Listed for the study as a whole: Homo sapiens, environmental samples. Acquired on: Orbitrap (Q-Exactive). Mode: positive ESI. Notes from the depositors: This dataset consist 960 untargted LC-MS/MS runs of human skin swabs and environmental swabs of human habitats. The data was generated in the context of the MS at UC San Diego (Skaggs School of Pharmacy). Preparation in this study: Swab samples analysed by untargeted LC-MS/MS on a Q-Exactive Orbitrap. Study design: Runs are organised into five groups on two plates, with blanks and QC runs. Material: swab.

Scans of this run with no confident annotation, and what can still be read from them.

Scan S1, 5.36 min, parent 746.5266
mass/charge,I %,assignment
228.2038,16,
227.2004,100,C14H27O2+
177.1121,3,
133.0860,12,C6H13O3+
89.0602,17,C4H9O2+
87.0446,2,
Result: Likely CCCCCCCCCCCC(=O)OCCOCCOCCOCCOCCOCCOCCOCCOCCOCCOCCOCCO or a close isomer (C36H72O14, [M+NH4]+). Class: Fatty Acyls. Confidence 0.71.
Possible structures for C36H72O14 [M+NH4]+ (probability): 0.71 CCCCCCCCCCCC(=O)OCCOCCOCCOCCOCCOCCOCCOCCOCCOCCOCCOCCO; 0.29 something else

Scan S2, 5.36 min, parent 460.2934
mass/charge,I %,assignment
365.3162,2,
364.3136,27,
363.3103,98,C20H43O5+ (H3NO3S lost)
257.2470,5,C16H33O2+
196.1263,4,
195.1227,42,C8H19O5+
177.1122,12,C8H17O4+
151.0965,6,C6H15O4+
134.0894,3,
133.0860,46,C6H13O3+
107.0706,6,C4H11O3+
99.1172,2,
97.1017,3,
90.0635,4,
89.0603,100,C4H9O2+
85.1017,16,C6H13+
Result: Likely CCCCCCCCCCCCOCCOCCOCCOCCOS(=O)(=O)O or a close isomer (C20H42O8S, [M+NH4]+). Class: Organic sulfuric acids and derivatives. Confidence 0.75.
Possible structures for C20H42O8S [M+NH4]+ (probability): 0.75 CCCCCCCCCCCCOCCOCCOCCOCCOS(=O)(=O)O; 0.25 something else

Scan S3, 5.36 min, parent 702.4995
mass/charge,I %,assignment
228.2038,17,
227.2004,100,C14H27O2+
177.1121,3,
133.0860,10,C6H13O3+
89.0602,16,C4H9O2+
Result: Likely CCCCCCCCCCCC(=O)OCCOCCOCCOCCOCCOCCOCCOCCOCCOCCOCCO or a close isomer (C34H68O13, [M+NH4]+). Class: Fatty Acyls. Confidence 0.76.
Possible structures for C34H68O13 [M+NH4]+ (probability): 0.76 CCCCCCCCCCCC(=O)OCCOCCOCCOCCOCCOCCOCCOCCOCCOCCOCCO; 0.24 something else

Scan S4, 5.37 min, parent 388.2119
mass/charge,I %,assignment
263.2367,52,
245.2305,21,
217.1430,14,C11H21O4+
188.1282,41,C9H18NO3+
163.0754,100,C10H11O2+
161.1347,18,
159.0207,14,
149.1345,16,
147.1171,14,C11H15+
135.1186,15,
133.1012,18,C10H13+
125.0979,15,
117.0913,42,C6H13O2+
111.1173,15,C8H15+
109.1017,34,C8H13+
107.0859,28,C8H11+
105.0351,20,
97.1017,31,C7H13+
95.0861,38,C7H11+
93.0705,23,C7H9+
83.0862,19,C6H11+
81.0705,29,C6H9+
Result: Ion formula probably C22H30NO5+. Confidence 0.79.

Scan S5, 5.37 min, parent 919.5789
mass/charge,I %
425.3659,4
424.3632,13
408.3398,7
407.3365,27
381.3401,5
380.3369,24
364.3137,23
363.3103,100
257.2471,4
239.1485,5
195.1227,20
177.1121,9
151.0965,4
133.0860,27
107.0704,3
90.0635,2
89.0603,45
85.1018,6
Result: By mass alone: 133.0860 C6H13O3+, 89.0603 C4H9O2+, 85.1018 C6H13+. Commonly read as 133.0860 (polyethylene glycol unit), 89.0603 (polyethylene glycol unit), though other structures fit.

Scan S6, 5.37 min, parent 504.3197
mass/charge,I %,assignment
424.3634,3,
409.3427,3,
408.3399,26,
407.3365,82,C22H47O6+ (H3NO3S lost)
363.3110,2,
301.2735,3,
257.2472,8,C16H33O2+
240.1519,3,
239.1488,23,C10H23O6+
195.1227,3,
177.1121,12,C8H17O4+
151.0964,4,
134.0893,4,
133.0860,59,C6H13O3+
117.0912,2,
111.1173,2,
99.1172,2,
97.1017,4,
90.0635,5,
89.0602,100,C4H9O2+
85.1017,17,C6H13+
Result: Likely C12-alkyl-5-ethoxy-sulfate, CCCCCCCCCCCCOCCOCCOCCOCCOCCOS(=O)(=O)O or a close isomer (C22H46O9S, [M+NH4]+). Class: Organic sulfuric acids and derivatives. Confidence 0.74.
Possible structures for C22H46O9S [M+NH4]+ (probability): 0.74 C12-alkyl-5-ethoxy-sulfate, CCCCCCCCCCCCOCCOCCOCCOCCOCCOS(=O)(=O)O; 0.26 something else

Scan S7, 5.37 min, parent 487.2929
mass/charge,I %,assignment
408.3383,6,
407.3365,21,C22H47O6+ (SO3 lost)
363.3100,2,
257.2474,5,C16H33O2+
240.1525,2,
239.1488,19,C10H23O6+
195.1226,3,
177.1121,11,C8H17O4+
151.0965,4,C6H15O4+
134.0894,4,
133.0860,54,C6H13O3+
111.1171,2,
99.1172,3,
97.1016,4,
90.0635,4,
89.0602,100,C4H9O2+
85.1017,16,C6H13+
83.0861,2,
Result: Tentatively C12-alkyl-5-ethoxy-sulfate, CCCCCCCCCCCCOCCOCCOCCOCCOCCOS(=O)(=O)O or a related isomer (C22H46O9S, [M+H]+). Class: Organic sulfuric acids and derivatives. Confidence 0.62.
Possible structures for C22H46O9S [M+H]+ (probability): 0.62 C12-alkyl-5-ethoxy-sulfate, CCCCCCCCCCCCOCCOCCOCCOCCOCCOS(=O)(=O)O; 0.38 something else

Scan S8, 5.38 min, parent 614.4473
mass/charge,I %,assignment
228.2038,17,
227.2004,100,C14H27O2+
177.1121,2,
133.0860,7,C6H13O3+
89.0602,11,C4H9O2+
Result: Tentatively CCCCCCCCCCCC(=O)OCCOCCOCCOCCOCCOCCOCCOCCOCCO or a related isomer (C30H60O11, [M+NH4]+). Class: Fatty Acyls. Confidence 0.61.
Possible structures for C30H60O11 [M+NH4]+ (probability): 0.61 CCCCCCCCCCCC(=O)OCCOCCOCCOCCOCCOCCOCCOCCOCCO; 0.39 something else

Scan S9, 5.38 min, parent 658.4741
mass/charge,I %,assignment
228.2038,17,
227.2004,100,C14H27O2+
177.1121,3,
133.0860,9,C6H13O3+
89.0602,14,C4H9O2+
Result: Tentatively CCCCCCCCCCCC(=O)OCCOCCOCCOCCOCCOCCOCCOCCOCCOCCO or a related isomer (C32H64O12, [M+NH4]+). Class: Fatty Acyls. Confidence 0.69.
Possible structures for C32H64O12 [M+NH4]+ (probability): 0.69 CCCCCCCCCCCC(=O)OCCOCCOCCOCCOCCOCCOCCOCCOCCOCCO; 0.31 something else

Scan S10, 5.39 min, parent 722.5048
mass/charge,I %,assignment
722.5061,5,C37H72NO12+ precursor
705.4780,5,C37H69O12+ (NH3 lost)
335.2576,5,C21H35O3+
292.2350,6,
291.2314,27,C19H31O2+
248.2088,4,
247.2054,22,C17H27O+
191.1066,4,
177.1122,20,C8H17O4+
175.0964,5,C8H15O4+
165.0909,8,C10H13O2+
149.0961,5,C10H13O+
147.0804,9,C10H11O+
135.0804,4,
134.0893,5,
133.0860,68,C6H13O3+
131.0704,9,C6H11O3+
121.0650,14,C8H9O+
90.0635,4,
89.0602,100,C4H9O2+
87.0446,25,C4H7O2+
85.1017,20,C6H13+
Result: Tentatively CCCCCCCCCc1ccc(OCCOCCOCCOCCOCCOCCOCCOCCOCCOCCOCCO)cc1 or a related isomer (C37H68O12, [M+NH4]+). Class: Phenol ethers. Confidence 0.52.
Possible structures for C37H68O12 [M+NH4]+ (probability): 0.34 CCCCCCCCCc1ccc(OCCOCCOCCOCCOCCOCCOCCOCCOCCOCCOCCO)cc1; 0.09 CCCCCCC(C)(C)c1ccc(OCCOCCOCCOCCOCCOCCOCCOCCOCCOCCOCCO)cc1; 0.04 CCC(C)CCC(CC)c1ccc(OCCOCCOCCOCCOCCOCCOCCOCCOCCOCCOCCO)cc1; 0.53 something else

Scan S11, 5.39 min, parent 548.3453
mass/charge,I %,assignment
469.3921,2,
468.3891,6,
453.3680,2,
452.3659,16,
451.3626,49,C24H51O7+ (H3NO3S lost)
301.2737,4,
283.1748,14,C12H27O7+
257.2472,8,C16H33O2+
239.1486,2,
195.1226,2,
177.1120,17,C8H17O4+
169.1949,2,
134.0894,4,
133.0860,52,C6H13O3+
117.0912,3,
111.1171,3,
99.1172,3,
97.1016,3,
90.0634,4,
89.0602,100,C4H9O2+
87.0445,2,
85.1017,17,C6H13+
Result: Tentatively CCCCCCCCCCCCOCCOCCOCCOCCOCCOCCOS(=O)(=O)O or a related isomer (C24H50O10S, [M+NH4]+). Class: Organic sulfuric acids and derivatives. Confidence 0.70.
Possible structures for C24H50O10S [M+NH4]+ (probability): 0.70 CCCCCCCCCCCCOCCOCCOCCOCCOCCOCCOS(=O)(=O)O; 0.30 something else

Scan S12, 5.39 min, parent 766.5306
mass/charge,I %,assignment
766.5324,6,C39H76NO13+ precursor
749.5051,4,
335.2576,5,C21H35O3+
292.2350,5,
291.2315,28,C19H31O2+
247.2055,22,C17H27O+
191.1068,4,
177.1122,21,C8H17O4+
175.0968,7,C8H15O4+
165.0911,7,C10H13O2+
163.1118,4,C11H15O+
149.0961,6,C10H13O+
147.0804,10,C10H11O+
135.0804,4,C9H11O+
134.0893,4,
133.0860,67,C6H13O3+
131.0704,11,C6H11O3+
121.0650,13,C8H9O+
90.0635,4,
89.0602,100,C4H9O2+
87.0446,28,C4H7O2+
85.1018,19,C6H13+
Result: Tentatively CCCCCCCCCc1ccc(OCCOCCOCCOCCOCCOCCOCCOCCOCCOCCOCCOCCO)cc1 or a related isomer (C39H72O13, [M+NH4]+). Confidence 0.52.
Possible structures for C39H72O13 [M+NH4]+ (probability): 0.33 CCCCCCCCCc1ccc(OCCOCCOCCOCCOCCOCCOCCOCCOCCOCCOCCOCCO)cc1; 0.04 CCCCCCC(C)(C)c1ccc(OCCOCCOCCOCCOCCOCCOCCOCCOCCOCCOCCOCCO)cc1; 0.63 something else

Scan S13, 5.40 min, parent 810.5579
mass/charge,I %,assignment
810.5578,5,C41H80NO14+ precursor
335.2581,4,C21H35O3+
292.2353,6,
291.2315,24,C19H31O2+
273.2212,4,
248.2089,4,
247.2055,22,C17H27O+
191.1065,4,
177.1122,19,C8H17O4+
175.0969,7,C8H15O4+
165.0910,7,C10H13O2+
149.0961,6,C10H13O+
147.0805,10,C10H11O+
135.0806,4,C9H11O+
134.0894,4,
133.0860,69,C6H13O3+
131.0704,11,C6H11O3+
121.0650,12,C8H9O+
90.0634,5,
89.0603,100,C4H9O2+
87.0446,32,C4H7O2+
85.1018,17,C6H13+
Result: Tentatively CCCCCCCCCc1ccc(OCCOCCOCCOCCOCCOCCOCCOCCOCCOCCOCCOCCOCCO)cc1 or a related isomer (C41H76O14, [M+NH4]+). Class: Phenol ethers. Confidence 0.52.
Possible structures for C41H76O14 [M+NH4]+ (probability): 0.23 CCCCCCCCCc1ccc(OCCOCCOCCOCCOCCOCCOCCOCCOCCOCCOCCOCCOCCO)cc1; 0.05 CCCCCCC(C)(C)c1ccc(OCCOCCOCCOCCOCCOCCOCCOCCOCCOCCOCCOCCOCCO)cc1; 0.05 CCC(C)CCC(CC)c1ccc(OCCOCCOCCOCCOCCOCCOCCOCCOCCOCCOCCOCCOCCO)cc1; 0.03 CCCCCC(C)(CC)c1ccc(OCCOCCOCCOCCOCCOCCOCCOCCOCCOCCOCCOCCOCCO)cc1; 0.64 something else

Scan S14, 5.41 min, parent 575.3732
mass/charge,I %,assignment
575.3735,100,C28H56NaO10+ precursor
496.4220,5,
495.3881,2,
495.3234,1,
456.3390,2,
455.3337,6,C24H48NaO6+
451.3621,3,C24H51O7+
447.3461,1,
375.1994,2,
327.2011,2,C14H31O8+
283.1747,1,
257.2469,3,C16H33O2+
177.1121,8,C8H17O4+
134.0892,2,
133.0860,28,C6H13O3+
117.0912,3,C6H13O2+
111.1172,1,
97.1016,2,C7H13+
90.0634,3,
89.0602,48,C4H9O2+
87.0445,3,C4H7O2+
85.1017,9,C6H13+
Result: Tentatively CCCCCCCCCCCC(=O)OCCOCCOCCOCCOCCOCCOCCOCCO or a related isomer (C28H56O10, [M+Na]+). Class: Fatty Acyls. This ion alone may not settle the call. Confidence 0.69.

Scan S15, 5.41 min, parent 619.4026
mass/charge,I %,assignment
540.4460,10,
500.3632,6,
499.3597,17,C26H52NaO7+
495.3910,4,C26H55O8+
447.3475,4,
371.1016,10,
273.0284,8,
257.2474,5,C16H33O2+
221.1375,4,
177.1122,18,C8H17O4+
165.0910,4,
134.0894,7,
133.0860,61,C6H13O3+
121.0651,6,C8H9O+
117.0913,5,C6H13O2+
107.0860,4,
97.1016,5,C7H13+
95.0871,4,
90.0645,7,
89.0602,100,C4H9O2+
87.0446,12,C4H7O2+
85.1017,19,C6H13+
Result: C30H60NaO11+; most likely C30H60O11 as [M+Na]+. No structure assigned. This ion alone may not settle the call. Confidence 0.76.

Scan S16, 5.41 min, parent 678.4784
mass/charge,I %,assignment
678.4809,4,C35H68NO11+ precursor
661.4523,6,C35H65O11+ (NH3 lost)
335.2583,5,C21H35O3+
292.2349,5,
291.2315,25,C19H31O2+
248.2089,4,
247.2055,18,C17H27O+
221.1377,4,
209.1169,4,
177.1121,21,C8H17O4+
175.0963,5,C8H15O4+
165.0910,9,C10H13O2+
149.0961,6,C10H13O+
147.0804,8,C10H11O+
134.0893,5,
133.0860,67,C6H13O3+
131.0704,8,C6H11O3+
121.0649,14,C8H9O+
90.0635,4,
89.0602,100,C4H9O2+
87.0446,20,C4H7O2+
85.1017,19,C6H13+
Result: Tentatively CCCCCCCCCc1ccc(OCCOCCOCCOCCOCCOCCOCCOCCOCCOCCO)cc1 or a related isomer (C35H64O11, [M+NH4]+). Class: Phenol ethers. Confidence 0.52.
Possible structures for C35H64O11 [M+NH4]+ (probability): 0.18 CCCCCCCCCc1ccc(OCCOCCOCCOCCOCCOCCOCCOCCOCCOCCO)cc1; 0.14 CCCCCCC(C)(C)c1ccc(OCCOCCOCCOCCOCCOCCOCCOCCOCCOCCO)cc1; 0.06 CC(C)CC(C)CC(C)c1ccc(OCCOCCOCCOCCOCCOCCOCCOCCOCCOCCO)cc1; 0.62 something else

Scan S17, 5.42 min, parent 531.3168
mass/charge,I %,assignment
452.3612,2,
451.3622,9,C24H51O7+ (SO3 lost)
301.2731,2,
283.1747,9,C12H27O7+
257.2473,5,C16H33O2+
239.1483,2,
195.1227,2,
177.1120,13,C8H17O4+
134.0892,3,
133.0860,47,C6H13O3+
124.9905,2,
117.0912,4,
111.1171,3,
99.1172,2,
97.1016,4,
90.0634,5,
89.0602,100,C4H9O2+
87.0446,3,
85.1017,17,C6H13+
Result: Tentatively CCCCCCCCCCCCOCCOCCOCCOCCOCCOCCOS(=O)(=O)O or a related isomer (C24H50O10S, [M+H]+). Confidence 0.60.
Possible structures for C24H50O10S [M+H]+ (probability): 0.60 CCCCCCCCCCCCOCCOCCOCCOCCOCCOCCOS(=O)(=O)O; 0.40 something else

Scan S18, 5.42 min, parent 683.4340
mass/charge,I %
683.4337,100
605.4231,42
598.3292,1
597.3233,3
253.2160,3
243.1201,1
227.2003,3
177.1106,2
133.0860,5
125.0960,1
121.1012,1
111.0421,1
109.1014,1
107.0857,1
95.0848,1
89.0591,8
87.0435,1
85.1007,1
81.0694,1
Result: Ion formula probably C35H64NaO11+. This ion alone may not settle the call.

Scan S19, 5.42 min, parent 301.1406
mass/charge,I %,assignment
301.1408,100,C16H22NaO4+ precursor
257.2304,2,
241.2355,5,
240.2319,26,
190.1161,5,
189.1120,35,C9H17O4+
171.1016,4,C9H15O3+
135.0826,2,
133.1030,2,
126.1012,2,
125.0962,20,C8H13O+
123.1185,4,
121.1027,3,
109.1028,5,
107.0860,6,C8H11+
97.1016,15,C7H13+
95.0870,6,
93.0713,3,
90.0555,10,
83.0869,5,
81.0705,5,C6H9+
76.0400,4,
Result: Ion formula probably C16H22NaO4+. Confidence 0.53.

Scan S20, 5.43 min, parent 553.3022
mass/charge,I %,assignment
475.3503,4,
474.3480,32,
473.3446,100,C24H50NaO7+ (SO3 lost)
227.2003,13,C14H27O2+
133.0859,2,
89.0602,4,
Result: Tentatively CCCCCCCCCCCCOCCOCCOCCOCCOCCOCCOS(=O)(=O)O or a related isomer (C24H50O10S, [M+Na]+). Class: Organic sulfuric acids and derivatives. Confidence 0.68.
Possible structures for C24H50O10S [M+Na]+ (probability): 0.68 CCCCCCCCCCCCOCCOCCOCCOCCOCCOCCOS(=O)(=O)O; 0.32 something else

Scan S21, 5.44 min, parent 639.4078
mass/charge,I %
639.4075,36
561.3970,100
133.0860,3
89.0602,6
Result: Composition C33H60NaO10+; not identified further. This scan alone may not settle the call.

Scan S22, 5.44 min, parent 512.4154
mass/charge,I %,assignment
496.3918,4,
495.3891,12,C26H55O8+ (NH3 lost)
327.2014,7,C14H31O8+
301.2733,4,
257.2472,6,C16H33O2+
221.1382,4,
177.1120,18,C8H17O4+
134.0894,4,
133.0860,56,C6H13O3+
117.0913,5,C6H13O2+
113.1328,2,
111.1170,3,
99.1172,3,
97.1016,4,
90.0634,4,
89.0602,100,C4H9O2+
87.0446,4,C4H7O2+
85.1017,18,C6H13+
Result: Likely Dodecylheptaglycol, CCCCCCCCCCCCOCCOCCOCCOCCOCCOCCOCCO or a close isomer (C26H54O8, [M+NH4]+). Class: Organooxygen compounds. Confidence 0.70.
Possible structures for C26H54O8 [M+NH4]+ (probability): 0.70 Dodecylheptaglycol, CCCCCCCCCCCCOCCOCCOCCOCCOCCOCCOCCO; 0.30 something else
